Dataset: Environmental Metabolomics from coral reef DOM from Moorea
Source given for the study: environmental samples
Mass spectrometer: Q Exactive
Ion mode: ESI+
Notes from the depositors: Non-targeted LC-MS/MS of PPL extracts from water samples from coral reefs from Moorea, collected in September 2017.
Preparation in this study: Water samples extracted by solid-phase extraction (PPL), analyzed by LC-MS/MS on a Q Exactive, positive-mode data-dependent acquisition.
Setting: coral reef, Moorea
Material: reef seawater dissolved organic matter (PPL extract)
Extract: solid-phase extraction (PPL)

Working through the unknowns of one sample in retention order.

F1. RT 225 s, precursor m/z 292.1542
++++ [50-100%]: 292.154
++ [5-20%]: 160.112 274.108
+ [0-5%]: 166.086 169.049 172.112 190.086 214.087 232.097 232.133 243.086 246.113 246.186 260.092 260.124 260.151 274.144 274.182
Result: Low-mass fragments fit 169.049 C8H9O4+, 166.086 C9H12NO2+, 160.112 C11H14N+.

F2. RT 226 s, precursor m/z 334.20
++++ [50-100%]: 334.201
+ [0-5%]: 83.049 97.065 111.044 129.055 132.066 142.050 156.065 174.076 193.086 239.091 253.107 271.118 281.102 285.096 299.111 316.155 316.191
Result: Low-mass fragments fit 174.076 C7H12NO4+, 156.065 C7H10NO3+, 142.050 C6H8NO3+, 132.066 C5H10NO3+, 129.055 C6H9O3+, 111.044 C6H7O2+, 97.065 C6H9O+, 83.049 C5H7O+.

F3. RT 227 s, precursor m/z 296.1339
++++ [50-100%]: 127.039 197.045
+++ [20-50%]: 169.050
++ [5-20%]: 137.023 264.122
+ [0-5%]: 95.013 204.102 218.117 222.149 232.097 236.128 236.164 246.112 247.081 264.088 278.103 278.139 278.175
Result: Unassigned.

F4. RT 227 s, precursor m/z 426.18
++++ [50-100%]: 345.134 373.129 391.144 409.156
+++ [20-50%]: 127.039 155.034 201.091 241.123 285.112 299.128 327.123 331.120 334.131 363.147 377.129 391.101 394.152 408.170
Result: Likely iron adduct ion: FeC17H35N2O5Na+.

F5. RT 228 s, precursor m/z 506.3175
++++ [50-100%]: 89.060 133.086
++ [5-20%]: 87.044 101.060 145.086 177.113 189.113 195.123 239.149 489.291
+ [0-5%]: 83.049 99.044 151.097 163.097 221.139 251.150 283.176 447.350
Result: Low-mass fragments fit 145.086 C7H13O3+, 133.086 C6H13O3+, 101.060 C5H9O2+, 89.060 C4H9O2+, 87.044 C4H7O2+. Often a marker: 133.086 (polyethylene glycol unit), 89.060 (polyethylene glycol unit); isomers are possible.

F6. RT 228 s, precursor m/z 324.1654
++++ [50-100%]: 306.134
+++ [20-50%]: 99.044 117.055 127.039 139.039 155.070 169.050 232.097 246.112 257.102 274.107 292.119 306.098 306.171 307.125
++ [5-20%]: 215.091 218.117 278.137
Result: Low-mass fragments fit 117.055 C5H9O3+, 99.044 C5H7O2+.

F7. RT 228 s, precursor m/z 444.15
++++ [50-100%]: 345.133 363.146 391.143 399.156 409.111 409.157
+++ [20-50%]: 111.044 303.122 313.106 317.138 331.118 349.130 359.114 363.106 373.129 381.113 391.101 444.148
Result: Low-mass fragments fit 111.044 C6H7O2+.

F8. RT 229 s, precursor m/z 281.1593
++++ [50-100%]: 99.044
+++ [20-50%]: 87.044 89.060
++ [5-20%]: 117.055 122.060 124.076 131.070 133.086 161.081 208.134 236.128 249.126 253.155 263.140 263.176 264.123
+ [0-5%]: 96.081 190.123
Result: Low-mass fragments fit 161.081 C7H13O4+, 133.086 C6H13O3+, 131.070 C6H11O3+, 124.076 C7H10NO+, 122.060 C7H8NO+, 117.055 C5H9O3+, 89.060 C4H9O2+, 87.044 C4H7O2+. Often a marker: 89.060 (polyethylene glycol unit); isomers are possible.

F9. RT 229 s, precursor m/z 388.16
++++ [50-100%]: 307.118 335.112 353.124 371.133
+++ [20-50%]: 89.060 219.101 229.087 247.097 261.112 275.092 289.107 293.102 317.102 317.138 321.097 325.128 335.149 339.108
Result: Low-mass fragments fit 89.060 C4H9O2+. Often a marker: 89.060 (polyethylene glycol unit); isomers are possible.

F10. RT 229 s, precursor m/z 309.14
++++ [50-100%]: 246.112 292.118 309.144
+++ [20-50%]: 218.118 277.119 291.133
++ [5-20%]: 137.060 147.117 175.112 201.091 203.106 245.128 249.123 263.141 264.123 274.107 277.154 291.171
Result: Likely calcium adduct ion: CaC10H27N3O3S+.

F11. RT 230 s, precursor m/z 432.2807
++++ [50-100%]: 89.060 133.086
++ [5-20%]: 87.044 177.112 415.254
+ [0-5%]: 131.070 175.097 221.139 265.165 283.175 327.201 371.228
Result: Low-mass fragments fit 133.086 C6H13O3+, 89.060 C4H9O2+, 87.044 C4H7O2+. Often a marker: 133.086 (polyethylene glycol unit), 89.060 (polyethylene glycol unit); isomers are possible.

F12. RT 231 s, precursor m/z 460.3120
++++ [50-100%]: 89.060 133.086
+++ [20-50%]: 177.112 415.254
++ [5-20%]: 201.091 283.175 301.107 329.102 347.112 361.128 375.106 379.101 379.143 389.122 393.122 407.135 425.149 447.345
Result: Low-mass fragments fit 133.086 C6H13O3+, 89.060 C4H9O2+. Often a marker: 133.086 (polyethylene glycol unit), 89.060 (polyethylene glycol unit); isomers are possible.

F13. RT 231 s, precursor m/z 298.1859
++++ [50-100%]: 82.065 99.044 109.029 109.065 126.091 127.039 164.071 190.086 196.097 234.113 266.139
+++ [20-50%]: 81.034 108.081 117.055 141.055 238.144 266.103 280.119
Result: Low-mass fragments fit 82.065 C5H8N+, 81.034 C5H5O+.

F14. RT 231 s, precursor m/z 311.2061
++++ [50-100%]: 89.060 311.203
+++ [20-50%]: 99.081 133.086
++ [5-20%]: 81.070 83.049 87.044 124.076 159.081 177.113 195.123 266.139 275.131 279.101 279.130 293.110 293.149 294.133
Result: Low-mass fragments fit 133.086 C6H13O3+, 124.076 C7H10NO+, 99.081 C6H11O+, 89.060 C4H9O2+, 87.044 C4H7O2+, 83.049 C5H7O+, 81.070 C6H9+. Often a marker: 133.086 (polyethylene glycol unit), 89.060 (polyethylene glycol unit); isomers are possible.

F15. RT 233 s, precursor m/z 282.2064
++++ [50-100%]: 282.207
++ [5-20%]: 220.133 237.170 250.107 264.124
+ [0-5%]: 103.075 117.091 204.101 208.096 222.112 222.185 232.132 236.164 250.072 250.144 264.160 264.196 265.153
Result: Low-mass fragments fit 117.091 C6H13O2+, 103.075 C5H11O2+.

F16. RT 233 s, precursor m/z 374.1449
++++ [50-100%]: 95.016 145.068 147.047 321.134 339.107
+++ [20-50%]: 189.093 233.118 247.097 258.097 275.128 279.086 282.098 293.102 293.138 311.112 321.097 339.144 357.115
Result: Not annotated.

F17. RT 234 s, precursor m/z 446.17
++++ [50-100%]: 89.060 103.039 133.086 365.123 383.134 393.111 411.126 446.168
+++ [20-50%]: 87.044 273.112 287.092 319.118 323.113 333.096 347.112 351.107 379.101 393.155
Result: Low-mass fragments fit 133.086 C6H13O3+, 103.039 C4H7O3+, 89.060 C4H9O2+, 87.044 C4H7O2+. Often a marker: 133.086 (polyethylene glycol unit), 89.060 (polyethylene glycol unit); isomers are possible.

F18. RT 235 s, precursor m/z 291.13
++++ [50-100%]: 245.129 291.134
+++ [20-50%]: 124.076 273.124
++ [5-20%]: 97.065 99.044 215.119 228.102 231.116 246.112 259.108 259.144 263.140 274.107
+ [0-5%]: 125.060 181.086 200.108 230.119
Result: Low-mass fragments fit 125.060 C7H9O2+, 124.076 C7H10NO+, 99.044 C5H7O2+, 97.065 C6H9O+.

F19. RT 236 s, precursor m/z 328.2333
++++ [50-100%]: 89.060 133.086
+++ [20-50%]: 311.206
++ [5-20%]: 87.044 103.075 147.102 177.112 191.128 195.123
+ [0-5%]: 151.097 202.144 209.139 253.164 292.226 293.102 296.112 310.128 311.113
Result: Low-mass fragments fit 103.075 C5H11O2+, 89.060 C4H9O2+, 87.044 C4H7O2+. Often a marker: 89.060 (polyethylene glycol unit); isomers are possible.

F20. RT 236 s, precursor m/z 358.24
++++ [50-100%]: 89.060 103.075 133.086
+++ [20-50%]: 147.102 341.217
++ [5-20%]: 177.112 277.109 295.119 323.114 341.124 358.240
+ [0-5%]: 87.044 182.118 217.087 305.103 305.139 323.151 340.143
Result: Low-mass fragments fit 147.102 C7H15O3+, 133.086 C6H13O3+, 103.075 C5H11O2+, 89.060 C4H9O2+. Often a marker: 133.086 (polyethylene glycol unit), 89.060 (polyethylene glycol unit); isomers are possible.

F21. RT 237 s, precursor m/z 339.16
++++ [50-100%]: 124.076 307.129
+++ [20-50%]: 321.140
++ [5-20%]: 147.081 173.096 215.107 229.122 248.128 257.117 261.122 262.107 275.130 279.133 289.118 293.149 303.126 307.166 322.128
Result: Likely calcium adduct ion: CaC15H27N2O4+.

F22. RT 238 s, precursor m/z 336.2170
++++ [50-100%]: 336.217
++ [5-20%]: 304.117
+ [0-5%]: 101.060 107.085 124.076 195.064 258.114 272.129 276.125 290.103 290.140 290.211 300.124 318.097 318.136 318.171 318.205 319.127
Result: Low-mass fragments fit 124.076 C7H10NO+, 107.085 C8H11+, 101.060 C5H9O2+.

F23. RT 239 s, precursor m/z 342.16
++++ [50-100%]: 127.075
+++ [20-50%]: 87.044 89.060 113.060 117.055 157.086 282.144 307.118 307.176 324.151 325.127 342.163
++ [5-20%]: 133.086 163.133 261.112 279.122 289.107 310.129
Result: Likely calcium adduct ion: CaC15H28NO5+.

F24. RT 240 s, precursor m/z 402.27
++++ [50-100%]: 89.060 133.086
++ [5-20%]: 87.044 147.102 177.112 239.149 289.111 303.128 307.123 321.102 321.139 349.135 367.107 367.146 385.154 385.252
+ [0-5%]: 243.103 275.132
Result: Low-mass fragments fit 147.102 C7H15O3+, 133.086 C6H13O3+, 89.060 C4H9O2+, 87.044 C4H7O2+. Often a marker: 133.086 (polyethylene glycol unit), 89.060 (polyethylene glycol unit); isomers are possible.

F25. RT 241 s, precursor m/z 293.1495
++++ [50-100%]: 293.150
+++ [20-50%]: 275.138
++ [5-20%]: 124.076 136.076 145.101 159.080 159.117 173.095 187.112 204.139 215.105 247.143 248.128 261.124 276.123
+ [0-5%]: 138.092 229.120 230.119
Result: Low-mass fragments fit 159.117 C12H15+, 159.080 C11H11O+, 145.101 C11H13+, 136.076 C8H10NO+, 124.076 C7H10NO+. Often a marker: 136.076 (tyrosine immonium); isomers are possible.
